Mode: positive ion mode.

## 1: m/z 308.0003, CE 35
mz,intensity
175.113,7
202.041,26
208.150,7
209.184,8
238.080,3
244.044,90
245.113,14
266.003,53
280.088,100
Likely inorganic or metal-containing ion. A better scan would help confirm this. RT = 1.8 min

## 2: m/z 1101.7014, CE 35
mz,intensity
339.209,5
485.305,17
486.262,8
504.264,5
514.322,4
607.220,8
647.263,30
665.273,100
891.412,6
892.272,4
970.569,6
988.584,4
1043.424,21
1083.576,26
Tentatively Aureobasidin A, CCC(C)C1NC(=O)C2CCCN2C(=O)C(Cc2ccccc2)N(C)C(=O)C(Cc2ccccc2)NC(=O)C(C(C)C)N(C)C(=O)C(C(C)CC)OC(=O)C(C(C)(C)O)N(C)C(=O)C(CC(C)C)NC(=O)C(C(C)C)N(C)C1=O or a related isomer (C60H92N8O11, [M+H]+). A better scan would help confirm this. RT = 1.8 min.
Assigned peaks: 970.569 C53H76N7O10+
Ranked candidates for C60H92N8O11 [M+H]+: Aureobasidin A, CCC(C)C1NC(=O)C2CCCN2C(=O)C(Cc2ccccc2)N(C)C(=O)C(Cc2ccccc2)NC(=O)C(C(C)C)N(C)C(=O)C(C(C)CC)OC(=O)C(C(C)(C)O)N(C)C(=O)C(CC(C)C)NC(=O)C(C(C)C)N(C)C1=O: 0.52; CCC(C)C1OC(=O)C(C(C)(C)O)N(C)C(=O)C(CC(C)C)NC(=O)C(C(C)C)N(C)C(=O)C(CC(C)C)NC(=O)C2CCCN2C(=O)C(Cc2ccccc2)N(C)C(=O)C(Cc2ccccc2)NC(=O)C(C(C)C)N(C)C1=O: 0.03; other: 0.45

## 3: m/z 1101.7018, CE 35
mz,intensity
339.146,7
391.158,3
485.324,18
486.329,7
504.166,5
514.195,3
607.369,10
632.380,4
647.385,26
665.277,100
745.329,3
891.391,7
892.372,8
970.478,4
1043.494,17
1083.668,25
Tentatively Aureobasidin A, CCC(C)C1NC(=O)C2CCCN2C(=O)C(Cc2ccccc2)N(C)C(=O)C(Cc2ccccc2)NC(=O)C(C(C)C)N(C)C(=O)C(C(C)CC)OC(=O)C(C(C)(C)O)N(C)C(=O)C(CC(C)C)NC(=O)C(C(C)C)N(C)C1=O or a related isomer (C60H92N8O11, [M+H]+). A better scan would help confirm this. RT = 1.6 min.
Ranked candidates for C60H92N8O11 [M+H]+: Aureobasidin A, CCC(C)C1NC(=O)C2CCCN2C(=O)C(Cc2ccccc2)N(C)C(=O)C(Cc2ccccc2)NC(=O)C(C(C)C)N(C)C(=O)C(C(C)CC)OC(=O)C(C(C)(C)O)N(C)C(=O)C(CC(C)C)NC(=O)C(C(C)C)N(C)C1=O: 0.52; CCC(C)C1OC(=O)C(C(C)(C)O)N(C)C(=O)C(CC(C)C)NC(=O)C(C(C)C)N(C)C(=O)C(CC(C)C)NC(=O)C2CCCN2C(=O)C(Cc2ccccc2)N(C)C(=O)C(Cc2ccccc2)NC(=O)C(C(C)C)N(C)C1=O: 0.09; CCC(C)C1NC(=O)C2CCCN2C(=O)C(Cc2ccccc2)N(C)C(=O)C(Cc2ccccc2)NC(=O)C(C(C)C)N(C)C(=O)C(C(C)CC)OC(=O)C(C(O)CC)N(C)C(=O)C(CC(C)C)NC(=O)C(C(C)C)N(C)C1=O: 0.04; CCC(C)C1N=C(O)C2CCCN2C(=O)C(C(O)c2ccccc2)N(C)C(=O)C(Cc2ccccc2)N=C(O)C(C(C)C)N(C)C(=O)C(C(C)CC)OC(=O)C(C(C)C)N(C)C(=O)C(CC(C)C)N=C(O)C(C(C)C)N(C)C1=O: 0.03; CCC(C)C1NC(=O)C2CCN(C2)C(=O)C(Cc2ccccc2)N(C)C(=O)C(Cc2ccccc2)NC(=O)C(C(C)C)N(C)C(=O)C(C(C)CC)OC(=O)C(C(C)(C)O)N(C)C(=O)C(CC(C)C)NC(=O)C(C(C)C)N(C)C1=O: 0.03; other: 0.29

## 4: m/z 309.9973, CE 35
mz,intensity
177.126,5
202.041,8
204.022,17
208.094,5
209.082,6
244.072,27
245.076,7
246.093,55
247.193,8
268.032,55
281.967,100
Likely inorganic or metal-containing ion. A better scan would help confirm this. RT = 1.7 min

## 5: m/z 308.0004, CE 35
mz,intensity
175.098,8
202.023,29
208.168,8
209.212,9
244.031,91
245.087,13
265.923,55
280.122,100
Likely inorganic or metal-containing ion. A better scan would help confirm this. RT = 1.7 min

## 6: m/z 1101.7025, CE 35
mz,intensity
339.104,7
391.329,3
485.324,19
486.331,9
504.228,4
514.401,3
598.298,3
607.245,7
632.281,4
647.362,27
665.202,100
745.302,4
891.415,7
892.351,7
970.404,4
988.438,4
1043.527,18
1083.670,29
Tentatively Aureobasidin A, CCC(C)C1NC(=O)C2CCCN2C(=O)C(Cc2ccccc2)N(C)C(=O)C(Cc2ccccc2)NC(=O)C(C(C)C)N(C)C(=O)C(C(C)CC)OC(=O)C(C(C)(C)O)N(C)C(=O)C(CC(C)C)NC(=O)C(C(C)C)N(C)C1=O or a related isomer (C60H92N8O11, [M+H]+). A better scan would help confirm this. RT = 1.7 min.
Ranked candidates for C60H92N8O11 [M+H]+: Aureobasidin A, CCC(C)C1NC(=O)C2CCCN2C(=O)C(Cc2ccccc2)N(C)C(=O)C(Cc2ccccc2)NC(=O)C(C(C)C)N(C)C(=O)C(C(C)CC)OC(=O)C(C(C)(C)O)N(C)C(=O)C(CC(C)C)NC(=O)C(C(C)C)N(C)C1=O: 0.52; CCC(C)C1OC(=O)C(C(C)(C)O)N(C)C(=O)C(CC(C)C)NC(=O)C(C(C)C)N(C)C(=O)C(CC(C)C)NC(=O)C2CCCN2C(=O)C(Cc2ccccc2)N(C)C(=O)C(Cc2ccccc2)NC(=O)C(C(C)C)N(C)C1=O: 0.09; CCC(C)C1NC(=O)C2CCCN2C(=O)C(Cc2ccccc2)N(C)C(=O)C(Cc2ccccc2)NC(=O)C(C(C)C)N(C)C(=O)C(C(C)CC)OC(=O)C(C(O)CC)N(C)C(=O)C(CC(C)C)NC(=O)C(C(C)C)N(C)C1=O: 0.04; CCC(C)C1N=C(O)C2CCCN2C(=O)C(C(O)c2ccccc2)N(C)C(=O)C(Cc2ccccc2)N=C(O)C(C(C)C)N(C)C(=O)C(C(C)CC)OC(=O)C(C(C)C)N(C)C(=O)C(CC(C)C)N=C(O)C(C(C)C)N(C)C1=O: 0.03; CCC(C)C1NC(=O)C2CCN(C2)C(=O)C(Cc2ccccc2)N(C)C(=O)C(Cc2ccccc2)NC(=O)C(C(C)C)N(C)C(=O)C(C(C)CC)OC(=O)C(C(C)(C)O)N(C)C(=O)C(CC(C)C)NC(=O)C(C(C)C)N(C)C1=O: 0.03; other: 0.29

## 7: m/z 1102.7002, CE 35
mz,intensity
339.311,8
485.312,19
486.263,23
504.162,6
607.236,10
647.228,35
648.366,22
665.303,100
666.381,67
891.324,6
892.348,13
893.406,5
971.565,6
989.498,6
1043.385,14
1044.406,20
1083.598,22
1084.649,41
Tentatively Aureobasidin A, CCC(C)C1NC(=O)C2CCCN2C(=O)C(Cc2ccccc2)N(C)C(=O)C(Cc2ccccc2)NC(=O)C(C(C)C)N(C)C(=O)C(C(C)CC)OC(=O)C(C(C)(C)O)N(C)C(=O)C(CC(C)C)NC(=O)C(C(C)C)N(C)C1=O or a related isomer (C60H92N8O11, [M+H]+). The selected precursor is its M+1 isotope peak. RT = 1.8 min

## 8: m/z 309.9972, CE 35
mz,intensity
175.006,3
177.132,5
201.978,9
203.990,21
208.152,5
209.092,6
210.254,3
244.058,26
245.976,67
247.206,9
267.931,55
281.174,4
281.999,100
Likely inorganic or metal-containing ion. A better scan would help confirm this. RT = 1.7 min

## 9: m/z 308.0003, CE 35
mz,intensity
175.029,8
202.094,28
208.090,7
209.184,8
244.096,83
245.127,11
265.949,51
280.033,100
Likely inorganic or metal-containing ion. A better scan would help confirm this. RT = 1.8 min

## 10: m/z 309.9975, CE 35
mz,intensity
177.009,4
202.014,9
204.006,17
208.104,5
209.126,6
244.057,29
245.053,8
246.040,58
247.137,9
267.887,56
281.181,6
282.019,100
Likely inorganic or metal-containing ion. A better scan would help confirm this. RT = 1.6 min

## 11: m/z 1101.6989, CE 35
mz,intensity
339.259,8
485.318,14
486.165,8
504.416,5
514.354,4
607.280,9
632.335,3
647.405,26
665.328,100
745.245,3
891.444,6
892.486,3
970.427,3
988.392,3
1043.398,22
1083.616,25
Tentatively Aureobasidin A, CCC(C)C1NC(=O)C2CCCN2C(=O)C(Cc2ccccc2)N(C)C(=O)C(Cc2ccccc2)NC(=O)C(C(C)C)N(C)C(=O)C(C(C)CC)OC(=O)C(C(C)(C)O)N(C)C(=O)C(CC(C)C)NC(=O)C(C(C)C)N(C)C1=O or a related isomer (C60H92N8O11, [M+H]+). A better scan would help confirm this. RT = 1.7 min.
Ranked candidates for C60H92N8O11 [M+H]+: Aureobasidin A, CCC(C)C1NC(=O)C2CCCN2C(=O)C(Cc2ccccc2)N(C)C(=O)C(Cc2ccccc2)NC(=O)C(C(C)C)N(C)C(=O)C(C(C)CC)OC(=O)C(C(C)(C)O)N(C)C(=O)C(CC(C)C)NC(=O)C(C(C)C)N(C)C1=O: 0.52; CCC(C)C1OC(=O)C(C(C)(C)O)N(C)C(=O)C(CC(C)C)NC(=O)C(C(C)C)N(C)C(=O)C(CC(C)C)NC(=O)C2CCCN2C(=O)C(Cc2ccccc2)N(C)C(=O)C(Cc2ccccc2)NC(=O)C(C(C)C)N(C)C1=O: 0.09; CCC(C)C1NC(=O)C2CCCN2C(=O)C(Cc2ccccc2)N(C)C(=O)C(Cc2ccccc2)NC(=O)C(C(C)C)N(C)C(=O)C(C(C)CC)OC(=O)C(C(O)CC)N(C)C(=O)C(CC(C)C)NC(=O)C(C(C)C)N(C)C1=O: 0.04; CCC(C)C1N=C(O)C2CCCN2C(=O)C(C(O)c2ccccc2)N(C)C(=O)C(Cc2ccccc2)N=C(O)C(C(C)C)N(C)C(=O)C(C(C)CC)OC(=O)C(C(C)C)N(C)C(=O)C(CC(C)C)N=C(O)C(C(C)C)N(C)C1=O: 0.03; CCC(C)C1NC(=O)C2CCN(C2)C(=O)C(Cc2ccccc2)N(C)C(=O)C(Cc2ccccc2)NC(=O)C(C(C)C)N(C)C(=O)C(C(C)CC)OC(=O)C(C(C)(C)O)N(C)C(=O)C(CC(C)C)NC(=O)C(C(C)C)N(C)C1=O: 0.03; other: 0.29

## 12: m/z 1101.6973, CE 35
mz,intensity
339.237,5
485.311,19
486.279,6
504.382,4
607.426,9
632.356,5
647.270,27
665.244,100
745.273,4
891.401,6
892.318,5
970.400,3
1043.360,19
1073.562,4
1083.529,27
Tentatively Aureobasidin A, CCC(C)C1NC(=O)C2CCCN2C(=O)C(Cc2ccccc2)N(C)C(=O)C(Cc2ccccc2)NC(=O)C(C(C)C)N(C)C(=O)C(C(C)CC)OC(=O)C(C(C)(C)O)N(C)C(=O)C(CC(C)C)NC(=O)C(C(C)C)N(C)C1=O or a related isomer (C60H92N8O11, [M+H]+). RT = 1.8 min.
Assigned peaks: 665.244 C33H37N4O11+
Ranked candidates for C60H92N8O11 [M+H]+: Aureobasidin A, CCC(C)C1NC(=O)C2CCCN2C(=O)C(Cc2ccccc2)N(C)C(=O)C(Cc2ccccc2)NC(=O)C(C(C)C)N(C)C(=O)C(C(C)CC)OC(=O)C(C(C)(C)O)N(C)C(=O)C(CC(C)C)NC(=O)C(C(C)C)N(C)C1=O: 0.56; other: 0.44

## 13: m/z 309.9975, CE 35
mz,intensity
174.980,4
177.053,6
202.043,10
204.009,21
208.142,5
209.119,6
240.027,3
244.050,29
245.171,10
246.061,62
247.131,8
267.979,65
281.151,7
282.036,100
Likely inorganic or metal-containing ion. A better scan would help confirm this. RT = 1.7 min

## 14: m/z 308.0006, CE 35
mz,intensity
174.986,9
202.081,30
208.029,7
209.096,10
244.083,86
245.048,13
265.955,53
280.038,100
Likely inorganic or metal-containing ion. A better scan would help confirm this. RT = 1.8 min

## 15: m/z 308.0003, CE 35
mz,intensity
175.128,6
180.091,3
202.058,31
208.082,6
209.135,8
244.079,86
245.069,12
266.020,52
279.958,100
Likely inorganic or metal-containing ion. A better scan would help confirm this. RT = 1.7 min

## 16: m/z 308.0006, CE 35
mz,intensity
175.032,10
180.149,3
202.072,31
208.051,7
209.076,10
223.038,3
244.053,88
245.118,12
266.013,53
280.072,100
Likely inorganic or metal-containing ion. A better scan would help confirm this. RT = 1.6 min

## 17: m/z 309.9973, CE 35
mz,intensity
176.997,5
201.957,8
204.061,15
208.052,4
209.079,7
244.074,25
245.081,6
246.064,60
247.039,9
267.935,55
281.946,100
Likely inorganic or metal-containing ion. A better scan would help confirm this. RT = 1.7 min

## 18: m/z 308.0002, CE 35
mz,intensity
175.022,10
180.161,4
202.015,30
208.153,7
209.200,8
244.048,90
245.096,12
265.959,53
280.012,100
Likely inorganic or metal-containing ion. A better scan would help confirm this. RT = 1.9 min

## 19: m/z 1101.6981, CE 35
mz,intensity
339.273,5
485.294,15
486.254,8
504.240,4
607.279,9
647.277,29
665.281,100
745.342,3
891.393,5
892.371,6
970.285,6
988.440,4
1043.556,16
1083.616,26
Tentatively Aureobasidin A, CCC(C)C1NC(=O)C2CCCN2C(=O)C(Cc2ccccc2)N(C)C(=O)C(Cc2ccccc2)NC(=O)C(C(C)C)N(C)C(=O)C(C(C)CC)OC(=O)C(C(C)(C)O)N(C)C(=O)C(CC(C)C)NC(=O)C(C(C)C)N(C)C1=O or a related isomer (C60H92N8O11, [M+H]+). A better scan would help confirm this. RT = 1.8 min.
Assigned peaks: 665.281 C34H41N4O10+
Ranked candidates for C60H92N8O11 [M+H]+: Aureobasidin A, CCC(C)C1NC(=O)C2CCCN2C(=O)C(Cc2ccccc2)N(C)C(=O)C(Cc2ccccc2)NC(=O)C(C(C)C)N(C)C(=O)C(C(C)CC)OC(=O)C(C(C)(C)O)N(C)C(=O)C(CC(C)C)NC(=O)C(C(C)C)N(C)C1=O: 0.52; CCC(C)C1OC(=O)C(C(C)(C)O)N(C)C(=O)C(CC(C)C)NC(=O)C(C(C)C)N(C)C(=O)C(CC(C)C)NC(=O)C2CCCN2C(=O)C(Cc2ccccc2)N(C)C(=O)C(Cc2ccccc2)NC(=O)C(C(C)C)N(C)C1=O: 0.09; CCC(C)C1NC(=O)C2CCCN2C(=O)C(Cc2ccccc2)N(C)C(=O)C(Cc2ccccc2)NC(=O)C(C(C)C)N(C)C(=O)C(C(C)CC)OC(=O)C(C(O)CC)N(C)C(=O)C(CC(C)C)NC(=O)C(C(C)C)N(C)C1=O: 0.05; CCC(C)C1N=C(O)C2CCCN2C(=O)C(C(O)c2ccccc2)N(C)C(=O)C(Cc2ccccc2)N=C(O)C(C(C)C)N(C)C(=O)C(C(C)CC)OC(=O)C(C(C)C)N(C)C(=O)C(CC(C)C)N=C(O)C(C(C)C)N(C)C1=O: 0.04; other: 0.30

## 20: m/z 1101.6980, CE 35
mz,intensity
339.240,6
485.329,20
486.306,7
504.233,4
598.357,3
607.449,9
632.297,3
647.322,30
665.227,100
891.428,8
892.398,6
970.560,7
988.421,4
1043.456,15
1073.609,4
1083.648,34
Tentatively Aureobasidin A, CCC(C)C1NC(=O)C2CCCN2C(=O)C(Cc2ccccc2)N(C)C(=O)C(Cc2ccccc2)NC(=O)C(C(C)C)N(C)C(=O)C(C(C)CC)OC(=O)C(C(C)(C)O)N(C)C(=O)C(CC(C)C)NC(=O)C(C(C)C)N(C)C1=O or a related isomer (C60H92N8O11, [M+H]+). A better scan would help confirm this. RT = 1.8 min.
Assigned peaks: 665.227 C30H33N8O10+
Ranked candidates for C60H92N8O11 [M+H]+: Aureobasidin A, CCC(C)C1NC(=O)C2CCCN2C(=O)C(Cc2ccccc2)N(C)C(=O)C(Cc2ccccc2)NC(=O)C(C(C)C)N(C)C(=O)C(C(C)CC)OC(=O)C(C(C)(C)O)N(C)C(=O)C(CC(C)C)NC(=O)C(C(C)C)N(C)C1=O: 0.52; CCC(C)C1OC(=O)C(C(C)(C)O)N(C)C(=O)C(CC(C)C)NC(=O)C(C(C)C)N(C)C(=O)C(CC(C)C)NC(=O)C2CCCN2C(=O)C(Cc2ccccc2)N(C)C(=O)C(Cc2ccccc2)NC(=O)C(C(C)C)N(C)C1=O: 0.03; other: 0.45

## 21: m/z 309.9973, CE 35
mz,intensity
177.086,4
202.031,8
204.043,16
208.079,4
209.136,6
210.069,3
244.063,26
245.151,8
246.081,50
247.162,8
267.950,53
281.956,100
Likely inorganic or metal-containing ion. RT = 1.8 min

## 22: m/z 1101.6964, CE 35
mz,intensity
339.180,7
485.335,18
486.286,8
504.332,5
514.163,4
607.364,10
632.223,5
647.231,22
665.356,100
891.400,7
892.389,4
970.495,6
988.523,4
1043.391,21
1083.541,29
Tentatively Aureobasidin A, CCC(C)C1NC(=O)C2CCCN2C(=O)C(Cc2ccccc2)N(C)C(=O)C(Cc2ccccc2)NC(=O)C(C(C)C)N(C)C(=O)C(C(C)CC)OC(=O)C(C(C)(C)O)N(C)C(=O)C(CC(C)C)NC(=O)C(C(C)C)N(C)C1=O or a related isomer (C60H92N8O11, [M+H]+). A better scan would help confirm this. RT = 1.7 min.
Assigned peaks: 647.231 C33H35N4O10+; 632.223 C33H34N3O10+
Ranked candidates for C60H92N8O11 [M+H]+: Aureobasidin A, CCC(C)C1NC(=O)C2CCCN2C(=O)C(Cc2ccccc2)N(C)C(=O)C(Cc2ccccc2)NC(=O)C(C(C)C)N(C)C(=O)C(C(C)CC)OC(=O)C(C(C)(C)O)N(C)C(=O)C(CC(C)C)NC(=O)C(C(C)C)N(C)C1=O: 0.52; CCC(C)C1OC(=O)C(C(C)(C)O)N(C)C(=O)C(CC(C)C)NC(=O)C(C(C)C)N(C)C(=O)C(CC(C)C)NC(=O)C2CCCN2C(=O)C(Cc2ccccc2)N(C)C(=O)C(Cc2ccccc2)NC(=O)C(C(C)C)N(C)C1=O: 0.09; CCC(C)C1NC(=O)C2CCCN2C(=O)C(Cc2ccccc2)N(C)C(=O)C(Cc2ccccc2)NC(=O)C(C(C)C)N(C)C(=O)C(C(C)CC)OC(=O)C(C(O)CC)N(C)C(=O)C(CC(C)C)NC(=O)C(C(C)C)N(C)C1=O: 0.04; CCC(C)C1N=C(O)C2CCCN2C(=O)C(C(O)c2ccccc2)N(C)C(=O)C(Cc2ccccc2)N=C(O)C(C(C)C)N(C)C(=O)C(C(C)CC)OC(=O)C(C(C)C)N(C)C(=O)C(CC(C)C)N=C(O)C(C(C)C)N(C)C1=O: 0.03; CCC(C)C1NC(=O)C2CCN(C2)C(=O)C(Cc2ccccc2)N(C)C(=O)C(Cc2ccccc2)NC(=O)C(C(C)C)N(C)C(=O)C(C(C)CC)OC(=O)C(C(C)(C)O)N(C)C(=O)C(CC(C)C)NC(=O)C(C(C)C)N(C)C1=O: 0.03; other: 0.29

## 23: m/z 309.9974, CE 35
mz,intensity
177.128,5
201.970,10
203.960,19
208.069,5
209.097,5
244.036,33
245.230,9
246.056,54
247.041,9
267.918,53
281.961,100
Likely inorganic or metal-containing ion. A better scan would help confirm this. RT = 1.8 min

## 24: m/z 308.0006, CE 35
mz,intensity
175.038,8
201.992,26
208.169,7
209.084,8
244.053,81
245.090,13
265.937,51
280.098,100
Likely inorganic or metal-containing ion. A better scan would help confirm this. RT = 1.7 min

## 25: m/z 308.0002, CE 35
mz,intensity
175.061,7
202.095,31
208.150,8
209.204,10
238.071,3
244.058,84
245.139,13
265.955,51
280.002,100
Likely inorganic or metal-containing ion. A better scan would help confirm this. RT = 1.7 min

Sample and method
Species named by the depositors: Brassica oleracea var. capitata
Mass spectrometer: LTQ-FT (Thermo Fisher Scientific)
This injection: tissue: leaf; cultivar: Kanpachi; organism: Brassica oleracea var. capitata
Data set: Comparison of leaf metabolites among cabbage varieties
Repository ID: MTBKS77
